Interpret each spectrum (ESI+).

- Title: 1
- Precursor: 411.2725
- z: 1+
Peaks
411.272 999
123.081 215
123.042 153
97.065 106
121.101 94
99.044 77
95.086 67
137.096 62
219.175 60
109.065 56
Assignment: Fragments with one fitting formula: 137.096 C9H13O+, 109.065 C7H9O+, 99.044 C5H7O2+, 97.065 C6H9O+, 95.086 C7H11+. It comes off at 258 s.

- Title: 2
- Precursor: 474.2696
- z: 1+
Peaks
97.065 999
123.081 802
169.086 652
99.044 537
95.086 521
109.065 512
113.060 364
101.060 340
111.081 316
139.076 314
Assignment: Candidate ion formulas, none certain: C23H40NO9+, score 0.69. Assuming C23H40NO9+: main product ions: 169.086 C9H13O3+, 139.076 C8H11O2+, 113.060 C6H9O2+, 111.081 C7H11O+, 109.065 C7H9O+, 101.060 C5H9O2+, 99.044 C5H7O2+, 97.065 C6H9O+, 95.086 C7H11+. It comes off at 220 s.

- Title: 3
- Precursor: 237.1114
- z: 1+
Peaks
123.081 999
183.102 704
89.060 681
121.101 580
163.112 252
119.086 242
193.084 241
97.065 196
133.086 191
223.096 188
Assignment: Losses from the precursor: C2H2O3 to 163.112. Fragments with one fitting formula: 163.112 C11H15O+, 133.086 C6H13O3+, 119.086 C9H11+, 97.065 C6H9O+, 89.060 C4H9O2+. It comes off at 127 s.

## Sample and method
Sample origin: Mus musculus
Instrument: Q Exactive
Study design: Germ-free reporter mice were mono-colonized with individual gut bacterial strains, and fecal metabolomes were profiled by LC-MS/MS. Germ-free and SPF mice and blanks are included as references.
Material: feces
Treatment: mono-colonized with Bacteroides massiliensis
Data set: Mono-Colonized GF Reporter Mice
